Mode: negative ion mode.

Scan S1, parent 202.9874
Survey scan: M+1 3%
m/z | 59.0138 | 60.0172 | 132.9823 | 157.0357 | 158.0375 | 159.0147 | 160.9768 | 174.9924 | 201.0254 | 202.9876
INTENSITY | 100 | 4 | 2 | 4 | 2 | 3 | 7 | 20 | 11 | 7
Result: Tentative formulas, best first: C3H9O6P2- (score 0.15, explains 33%). Neutral losses: CO to 174.9924. By mass alone: 59.0138 C2H3O2-. tR 5.8 min. CE 30.

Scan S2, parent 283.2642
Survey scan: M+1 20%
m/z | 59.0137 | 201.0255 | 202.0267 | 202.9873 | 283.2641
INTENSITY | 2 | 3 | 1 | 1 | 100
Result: Ion C18H35O2-, likely [M-H]- of C18H36O2; structure open. tR 5.8 min. CE 30.

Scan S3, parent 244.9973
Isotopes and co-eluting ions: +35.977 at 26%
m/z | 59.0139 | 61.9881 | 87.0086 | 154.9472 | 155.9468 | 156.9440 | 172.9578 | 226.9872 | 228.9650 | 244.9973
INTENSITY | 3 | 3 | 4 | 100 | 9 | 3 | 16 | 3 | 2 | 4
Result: Reads as inorganic or metal-containing ion. tR 5.8 min. CE 30.

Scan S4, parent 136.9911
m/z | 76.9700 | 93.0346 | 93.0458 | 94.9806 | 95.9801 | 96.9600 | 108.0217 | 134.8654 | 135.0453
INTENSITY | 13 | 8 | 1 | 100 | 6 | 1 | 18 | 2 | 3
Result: Reads as inorganic or metal-containing ion. The spectrum may be mixed. tR 5.8 min. CE 30.

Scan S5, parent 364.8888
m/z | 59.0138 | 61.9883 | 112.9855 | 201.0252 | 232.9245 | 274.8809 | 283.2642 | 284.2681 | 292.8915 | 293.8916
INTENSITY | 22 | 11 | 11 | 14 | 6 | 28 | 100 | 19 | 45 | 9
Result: Reads as inorganic or metal-containing ion. This scan alone may not settle the call. The spectrum may be mixed. tR 5.8 min. CE 30.

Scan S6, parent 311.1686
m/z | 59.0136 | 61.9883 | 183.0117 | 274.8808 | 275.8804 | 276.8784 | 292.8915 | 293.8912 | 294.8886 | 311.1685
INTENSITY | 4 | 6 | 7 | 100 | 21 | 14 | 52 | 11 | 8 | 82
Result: Ion C17H27O3S-, likely [M-H]- of C17H28O3S; structure open. Some main peaks are unassigned, so the spectrum may be mixed. The spectrum may be mixed. tR 5.8 min. CE 30.

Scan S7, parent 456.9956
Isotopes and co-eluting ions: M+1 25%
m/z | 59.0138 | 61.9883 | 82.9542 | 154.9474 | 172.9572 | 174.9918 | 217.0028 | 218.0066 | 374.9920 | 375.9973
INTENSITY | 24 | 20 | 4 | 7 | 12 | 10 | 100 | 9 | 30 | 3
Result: Reads as metal adduct ion. tR 5.8 min. CE 30.

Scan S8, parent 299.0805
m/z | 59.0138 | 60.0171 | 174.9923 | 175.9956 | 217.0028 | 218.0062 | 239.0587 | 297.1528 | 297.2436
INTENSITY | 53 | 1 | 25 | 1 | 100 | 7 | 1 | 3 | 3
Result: Tentative formulas, best first: C10H19O8S- (score 0.89, explains 74%); C13H16ClN2O4- (score 0.11, explains 58%). If C10H19O8S-: fragment formulas: 217.0028 C4H9O8S-, 174.9923 C2H7O7S-, 59.0138 C2H3O2-. The spectrum may be mixed. tR 5.8 min. CE 30.

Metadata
Organism or sample type: Homo sapiens
Acquired on: Thermo Q Exactive Orbitrap
Preparation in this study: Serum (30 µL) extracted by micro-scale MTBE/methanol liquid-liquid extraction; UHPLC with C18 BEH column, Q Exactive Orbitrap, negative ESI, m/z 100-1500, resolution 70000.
Treatment: placebo
Material: blood serum
Clinical group: healthy control
This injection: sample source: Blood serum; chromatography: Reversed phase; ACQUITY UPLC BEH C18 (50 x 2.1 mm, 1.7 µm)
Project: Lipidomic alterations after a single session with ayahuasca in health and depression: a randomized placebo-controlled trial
